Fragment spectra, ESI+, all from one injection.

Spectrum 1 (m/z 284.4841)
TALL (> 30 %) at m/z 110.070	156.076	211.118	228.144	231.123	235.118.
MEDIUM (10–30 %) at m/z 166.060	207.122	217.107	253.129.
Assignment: Formula: undetermined. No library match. RT = 0.8 min

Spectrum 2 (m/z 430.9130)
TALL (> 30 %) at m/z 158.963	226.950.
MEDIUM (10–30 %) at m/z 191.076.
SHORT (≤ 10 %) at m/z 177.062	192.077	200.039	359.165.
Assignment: Probably not a sample metabolite as such: salt cluster ion, C6O6F9Na4+. (p = 0.95). RT = 0.9 min

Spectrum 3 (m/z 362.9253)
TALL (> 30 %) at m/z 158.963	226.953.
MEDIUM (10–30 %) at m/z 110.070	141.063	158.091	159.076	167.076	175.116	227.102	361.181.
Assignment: Probably not a sample metabolite as such: salt cluster ion, C5HO6F6Na4+. A better scan would help confirm this. (p = 0.94). RT = 1.0 min

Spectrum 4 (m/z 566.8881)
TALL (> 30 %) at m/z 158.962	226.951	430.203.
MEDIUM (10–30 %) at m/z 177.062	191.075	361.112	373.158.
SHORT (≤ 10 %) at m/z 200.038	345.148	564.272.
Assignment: Likely inorganic or metal-containing ion. A better scan would help confirm this. (p = 0.75). RT = 1.0 min

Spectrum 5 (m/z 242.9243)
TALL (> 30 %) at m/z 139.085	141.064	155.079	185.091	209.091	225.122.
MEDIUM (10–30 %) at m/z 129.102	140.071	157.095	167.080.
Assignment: Formula: undetermined. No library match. RT = 1.0 min

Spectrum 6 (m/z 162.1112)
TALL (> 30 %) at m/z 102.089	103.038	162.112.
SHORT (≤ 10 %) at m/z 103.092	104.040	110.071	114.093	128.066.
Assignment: Tentative composition C7H16NO3+. A better scan would help confirm this. RT = 1.0 min

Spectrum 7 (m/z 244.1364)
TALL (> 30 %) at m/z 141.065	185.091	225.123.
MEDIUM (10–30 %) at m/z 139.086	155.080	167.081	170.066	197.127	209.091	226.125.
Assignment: Formula: undetermined. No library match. RT = 1.0 min

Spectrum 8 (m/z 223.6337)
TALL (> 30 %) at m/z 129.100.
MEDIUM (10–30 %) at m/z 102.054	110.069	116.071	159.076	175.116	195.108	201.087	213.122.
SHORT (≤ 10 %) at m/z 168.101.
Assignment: Formula: undetermined. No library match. RT = 1.0 min

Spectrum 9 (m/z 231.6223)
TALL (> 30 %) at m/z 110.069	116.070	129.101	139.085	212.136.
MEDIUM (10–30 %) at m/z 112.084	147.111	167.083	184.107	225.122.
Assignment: Formula: undetermined. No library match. RT = 1.0 min

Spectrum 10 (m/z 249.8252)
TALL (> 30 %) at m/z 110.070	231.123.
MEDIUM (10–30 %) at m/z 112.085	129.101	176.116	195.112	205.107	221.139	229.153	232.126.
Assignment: Formula: undetermined. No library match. RT = 1.1 min

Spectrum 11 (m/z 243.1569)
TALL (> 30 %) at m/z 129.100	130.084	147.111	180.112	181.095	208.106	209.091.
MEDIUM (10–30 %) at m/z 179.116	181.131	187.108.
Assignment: Formula: undetermined. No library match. RT = 1.2 min

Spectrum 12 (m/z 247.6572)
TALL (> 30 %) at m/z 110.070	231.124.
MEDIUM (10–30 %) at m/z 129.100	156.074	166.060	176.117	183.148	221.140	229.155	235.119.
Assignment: Formula: undetermined. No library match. RT = 1.2 min

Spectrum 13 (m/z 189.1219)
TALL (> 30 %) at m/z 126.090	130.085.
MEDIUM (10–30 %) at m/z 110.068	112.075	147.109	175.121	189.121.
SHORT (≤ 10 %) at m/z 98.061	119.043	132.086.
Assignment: Tentative composition C8H17N2O3+. (p = 0.86). RT = 1.2 min.
Peaks: 112.075 C6H10NO+ (loss of C2H7NO2); 126.090 C7H12NO+ (loss of CH5NO2); 130.085 C6H12NO2+ (loss of C2H5NO); 189.121 precursor
Structure candidates for C8H16N2O3 [M+H]+, most likely first: N-alpha-acetyllysine, CC(=O)NC(CCCCN)C(=O)O 0.10; not listed 0.90

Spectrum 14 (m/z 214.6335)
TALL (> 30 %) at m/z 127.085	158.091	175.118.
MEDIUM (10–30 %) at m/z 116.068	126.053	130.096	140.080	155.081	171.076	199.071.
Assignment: Formula: undetermined. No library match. RT = 1.2 min

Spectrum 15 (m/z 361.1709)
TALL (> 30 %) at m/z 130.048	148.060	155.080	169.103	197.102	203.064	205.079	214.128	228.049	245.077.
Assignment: Likely formula C14H24N4O7 ([M+H]+, ion C14H25N4O7+). (p = 0.82). RT = 1.2 min.
Peaks: 130.048 C5H8NO3+; 148.060 C5H10NO4+; 155.080 C7H11N2O2+; 203.064 C7H11N2O5+; 205.079 C7H13N2O5+; 228.049 C9H10NO6+; 245.077 C12H11N3O3+•
Structure candidates for C14H24N4O7 [M+H]+, most likely first: Val-Asn-Glu, CC(C)C(N)C(=O)NC(CC(N)=O)C(=O)NC(CCC(=O)O)C(=O)O 0.51; Val-Asp-Gln, CC(C)C(N)C(=O)NC(CC(=O)O)C(=O)NC(CCC(N)=O)C(=O)O 0.06; not listed 0.43

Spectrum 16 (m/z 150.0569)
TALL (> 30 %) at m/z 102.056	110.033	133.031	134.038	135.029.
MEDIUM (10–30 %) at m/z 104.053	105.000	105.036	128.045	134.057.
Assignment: Likely Methionine, CSCCC(N)C(=O)O (C5H11NO2S, [M+H]+). Much of the strong signal is not assigned to this ion. RT = 1.3 min

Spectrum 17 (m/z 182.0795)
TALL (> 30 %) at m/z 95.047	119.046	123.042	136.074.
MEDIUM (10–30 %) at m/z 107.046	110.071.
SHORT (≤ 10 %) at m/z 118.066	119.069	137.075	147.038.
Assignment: Mass differences fit CH2O2 to 136.074, C2H5NO2 to 107.046. Formula: undetermined. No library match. RT = 1.3 min

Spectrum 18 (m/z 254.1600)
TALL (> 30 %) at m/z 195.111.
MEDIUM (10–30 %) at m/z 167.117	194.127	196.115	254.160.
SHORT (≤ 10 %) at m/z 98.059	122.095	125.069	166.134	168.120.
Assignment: Tentatively Verpacamide A, NC(N)=NCCCC1NC(=O)C2CCCN2C1=O or a related isomer (C11H19N5O2, [M+H]+). (p = 0.59). RT = 1.3 min.
Peaks: 98.059 C5H8NO+; 125.069 C6H9N2O+; 167.117 C9H15N2O+ (loss of C2H5N3O); 194.127 C10H16N3O+ (loss of CH4N2O); 195.111 C10H15N2O2+ (loss of CH5N3); 254.160 precursor
Structure candidates for C11H19N5O2 [M+H]+, most likely first: Verpacamide A, NC(N)=NCCCC1NC(=O)C2CCCN2C1=O 0.59; not listed 0.41

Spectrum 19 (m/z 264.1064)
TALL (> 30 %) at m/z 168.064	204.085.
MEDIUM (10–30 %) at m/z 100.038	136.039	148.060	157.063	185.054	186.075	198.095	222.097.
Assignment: Tentative composition C10H18NO7+. (p = 0.78). RT = 1.4 min.
Peaks: 100.038 C4H6NO2+; 136.039 C7H6NO2+; 148.060 C5H10NO4+; 168.064 C8H10NO3+ (loss of C2H8O4); 186.075 C8H12NO4+ (loss of C2H6O3); 198.095 C6H16NO6+ (loss of C4H2O); 204.085 C8H14NO5+ (loss of C2H4O2); 222.097 C8H16NO6+ (loss of C2H2O)

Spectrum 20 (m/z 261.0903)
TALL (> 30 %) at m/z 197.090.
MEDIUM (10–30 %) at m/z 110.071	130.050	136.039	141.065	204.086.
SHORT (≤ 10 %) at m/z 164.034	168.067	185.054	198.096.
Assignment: Tentative composition C10H17N2O4S+. (p = 0.50). RT = 1.4 min.
Peaks: 130.050 C5H8NO3+; 136.039 C7H6NO2+; 141.065 C6H9N2O2+; 164.034 C8H6NO3+ (loss of C2H11NOS); 168.067 C5H14NO3S+ (loss of C5H3NO); 185.054 C7H9N2O4+ (loss of C3H8S); 197.090 C9H13N2O3+ (loss of CH4OS)

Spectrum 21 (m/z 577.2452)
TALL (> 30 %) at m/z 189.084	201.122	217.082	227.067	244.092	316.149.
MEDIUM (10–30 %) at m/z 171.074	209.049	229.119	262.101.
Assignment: Likely formula C22H36N6O12 ([M+H]+, ion C22H37N6O12+). (p = 0.89). RT = 1.5 min.
Peaks: 171.074 C5H9N5O2+•; 201.122 C9H17N2O3+; 209.049 C4H9N4O6+; 229.119 C11H13N6+; 262.101 C9H16N3O6+; 316.149 C13H22N3O6+

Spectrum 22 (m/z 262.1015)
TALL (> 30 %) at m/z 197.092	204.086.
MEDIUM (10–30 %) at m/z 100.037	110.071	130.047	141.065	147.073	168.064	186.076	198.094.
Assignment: Tentative composition C9H16N3O6+. A better scan would help confirm this. RT = 1.5 min

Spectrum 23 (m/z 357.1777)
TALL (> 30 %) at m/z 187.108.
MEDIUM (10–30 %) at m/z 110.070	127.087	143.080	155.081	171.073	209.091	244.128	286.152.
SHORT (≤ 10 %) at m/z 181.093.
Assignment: Low-mass fragments fit 143.080 C6H11N2O2+, 110.070 C5H8N3+. Formula: undetermined. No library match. RT = 1.6 min

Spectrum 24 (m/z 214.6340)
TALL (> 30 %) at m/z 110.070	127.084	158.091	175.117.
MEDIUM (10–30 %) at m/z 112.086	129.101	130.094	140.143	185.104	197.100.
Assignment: Formula: undetermined. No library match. RT = 1.6 min

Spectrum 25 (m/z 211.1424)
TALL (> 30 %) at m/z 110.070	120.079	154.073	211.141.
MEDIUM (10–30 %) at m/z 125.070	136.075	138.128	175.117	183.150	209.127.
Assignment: Tentative composition C11H19N2O2+. A better scan would help confirm this. RT = 1.6 min

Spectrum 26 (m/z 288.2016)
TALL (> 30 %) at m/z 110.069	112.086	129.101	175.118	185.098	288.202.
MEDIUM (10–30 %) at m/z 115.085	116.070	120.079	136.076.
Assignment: Likely formula C12H25N5O3 ([M+H]+, ion C12H26N5O3+). A better scan would help confirm this. (p = 0.91). RT = 1.6 min.
Peaks: 112.086 C5H10N3+; 115.085 C5H11N2O+; 116.070 C5H10NO2+; 129.101 C6H13N2O+; 136.076 C8H10NO+; 175.118 C6H15N4O2+; 288.202 precursor

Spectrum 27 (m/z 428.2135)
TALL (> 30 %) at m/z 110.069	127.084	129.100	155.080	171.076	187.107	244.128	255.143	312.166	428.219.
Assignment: Formula: undetermined. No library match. RT = 1.6 min

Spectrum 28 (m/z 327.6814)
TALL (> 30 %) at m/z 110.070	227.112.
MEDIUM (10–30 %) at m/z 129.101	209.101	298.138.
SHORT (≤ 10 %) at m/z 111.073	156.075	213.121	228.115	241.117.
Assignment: Low-mass fragments fit 110.070 C5H8N3+. Formula: undetermined. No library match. RT = 1.6 min

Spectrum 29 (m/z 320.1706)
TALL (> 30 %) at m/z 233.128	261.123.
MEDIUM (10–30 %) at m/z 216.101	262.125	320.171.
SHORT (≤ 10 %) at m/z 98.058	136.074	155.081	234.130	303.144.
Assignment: Tentatively N=C(N)NCCCC1NC(=O)C(Cc2ccc(O)cc2)NC1=O or a related isomer (C15H21N5O3, [M+H]+). (p = 0.67). RT = 1.7 min.
Peaks: 136.074 C8H10NO+; 155.081 C7H11N2O2+; 216.101 C13H14NO2+; 233.128 C13H17N2O2+ (loss of C2H5N3O); 261.123 C14H17N2O3+ (loss of CH5N3); 303.144 C15H19N4O3+ (loss of NH3); 320.171 precursor
Structure candidates for C15H21N5O3 [M+H]+, most likely first: N=C(N)NCCCC1NC(=O)C(Cc2ccc(O)cc2)NC1=O 0.67; not listed 0.33

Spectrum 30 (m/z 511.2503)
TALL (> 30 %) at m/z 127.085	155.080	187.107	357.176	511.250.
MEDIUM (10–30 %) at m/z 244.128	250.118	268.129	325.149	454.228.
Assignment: Tentatively CC(NC(=O)C1CCCN1C(=O)CNC(=O)C1CC(O)CN1C(=O)C1CCCN1C(=O)CN)C(=O)O or a related isomer (C22H34N6O8, [M+H]+). Class: Polypeptides. (p = 0.57). RT = 1.8 min.
Peaks: 127.085 C6H11N2O+; 155.080 C7H11N2O2+; 187.107 C8H15N2O3+; 244.128 C10H18N3O4+; 250.118 C12H16N3O3+; 325.149 C14H21N4O5+; 454.228 C20H32N5O7+ (loss of C2H3NO); 511.250 precursor
Structure candidates for C22H34N6O8 [M+H]+, most likely first: CC(NC(=O)C1CCCN1C(=O)CNC(=O)C1CC(O)CN1C(=O)C1CCCN1C(=O)CN)C(=O)O 0.57; not listed 0.43

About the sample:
Organism: Staphylococcus aureus
Instrument: maXis
Preparation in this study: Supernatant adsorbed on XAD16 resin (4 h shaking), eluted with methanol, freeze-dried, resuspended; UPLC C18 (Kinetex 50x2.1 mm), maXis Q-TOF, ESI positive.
This injection: method: C18 reversed phase, ESI positive, maXis Q-TOF; setting: anaerobic culture; material: culture supernatant XAD16 extract; medium: BHI liquid medium; strain: JE2; treatment: monoculture
Data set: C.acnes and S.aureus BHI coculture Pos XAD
